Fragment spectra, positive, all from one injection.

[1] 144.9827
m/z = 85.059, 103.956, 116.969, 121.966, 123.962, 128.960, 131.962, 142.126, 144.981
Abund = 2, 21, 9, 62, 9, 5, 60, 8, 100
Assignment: Reads as inorganic or metal-containing ion. Observed at 8.9 min.

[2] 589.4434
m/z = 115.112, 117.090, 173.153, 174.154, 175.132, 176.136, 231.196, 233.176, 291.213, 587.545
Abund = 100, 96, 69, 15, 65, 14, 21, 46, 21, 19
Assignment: Ranked ion formulas (unconfirmed): C31H61N2O8+ 0.21. Observed at 8.9 min.

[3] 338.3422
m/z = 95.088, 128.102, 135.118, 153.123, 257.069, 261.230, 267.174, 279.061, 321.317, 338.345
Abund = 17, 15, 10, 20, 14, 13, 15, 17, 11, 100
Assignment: Best ion formula, uncertain: C22H44NO+. A better scan would help confirm this. Some main peaks are unassigned, so the spectrum may be mixed. Observed at 8.9 min.

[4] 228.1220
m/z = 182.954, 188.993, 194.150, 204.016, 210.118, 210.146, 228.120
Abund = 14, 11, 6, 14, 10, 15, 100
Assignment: Ion formula C9H19NNaO4+; adduct and structure open. Another ion of the same compound would help confirm this. Observed at 9.0 min.

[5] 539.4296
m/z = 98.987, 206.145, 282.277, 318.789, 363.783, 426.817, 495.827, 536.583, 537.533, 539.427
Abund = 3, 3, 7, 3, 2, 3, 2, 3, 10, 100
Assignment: Best ion formula, uncertain: C32H59O6+. The call may need more than this one scan. Observed at 9.2 min.

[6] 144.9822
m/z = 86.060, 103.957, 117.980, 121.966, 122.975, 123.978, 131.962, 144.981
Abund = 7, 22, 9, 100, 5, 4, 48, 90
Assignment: Probably not a sample metabolite as such: iron adduct ion, FeC3H7NO2+. A better scan would help confirm this. Observed at 9.3 min.

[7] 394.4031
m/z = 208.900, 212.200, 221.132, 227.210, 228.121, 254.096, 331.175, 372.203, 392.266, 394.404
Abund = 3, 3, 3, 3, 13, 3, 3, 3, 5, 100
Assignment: Not annotated. Observed at 9.4 min.

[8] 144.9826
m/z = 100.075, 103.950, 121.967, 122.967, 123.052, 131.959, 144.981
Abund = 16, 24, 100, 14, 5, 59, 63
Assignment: Probably not a sample metabolite as such: iron adduct ion, FeC3H7NO2+. A better scan would help confirm this. Observed at 9.4 min.

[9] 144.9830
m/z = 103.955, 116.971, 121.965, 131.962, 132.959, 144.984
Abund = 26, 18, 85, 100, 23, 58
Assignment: Probably not a sample metabolite as such: iron adduct ion, FeC3H7NO2+. Observed at 9.4 min.

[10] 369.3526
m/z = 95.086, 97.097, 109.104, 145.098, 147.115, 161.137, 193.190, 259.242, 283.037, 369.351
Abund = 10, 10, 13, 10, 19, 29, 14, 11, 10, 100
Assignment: Best ion formula, uncertain: C27H45+. Observed at 9.6 min.

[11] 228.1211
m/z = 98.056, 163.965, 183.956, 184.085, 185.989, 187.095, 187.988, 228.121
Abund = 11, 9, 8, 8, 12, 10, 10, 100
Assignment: Ion formula C9H19NNaO4+; adduct and structure open. Another ion of the same compound would help confirm this. Observed at 9.6 min.

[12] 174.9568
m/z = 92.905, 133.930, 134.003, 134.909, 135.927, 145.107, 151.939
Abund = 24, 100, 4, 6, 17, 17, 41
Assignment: Reads as inorganic or metal-containing ion. Observed at 9.6 min.

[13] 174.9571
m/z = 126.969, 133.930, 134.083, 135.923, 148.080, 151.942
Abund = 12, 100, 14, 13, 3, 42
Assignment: Reads as inorganic or metal-containing ion. Observed at 9.6 min.

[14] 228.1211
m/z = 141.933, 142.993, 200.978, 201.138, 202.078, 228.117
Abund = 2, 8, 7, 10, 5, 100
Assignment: Best ion formula, uncertain: C9H19NNaO4+. Another ion of the same compound would help confirm this. Observed at 9.6 min.

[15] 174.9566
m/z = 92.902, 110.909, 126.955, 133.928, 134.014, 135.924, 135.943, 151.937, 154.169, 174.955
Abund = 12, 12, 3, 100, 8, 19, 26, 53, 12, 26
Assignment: Reads as inorganic or metal-containing ion. Observed at 9.7 min.

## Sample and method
Source: Homo sapiens
MS platform: maXis
Preparation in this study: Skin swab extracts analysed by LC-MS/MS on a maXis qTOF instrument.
Sample: material: skin swab extract
Data set: skin swabs
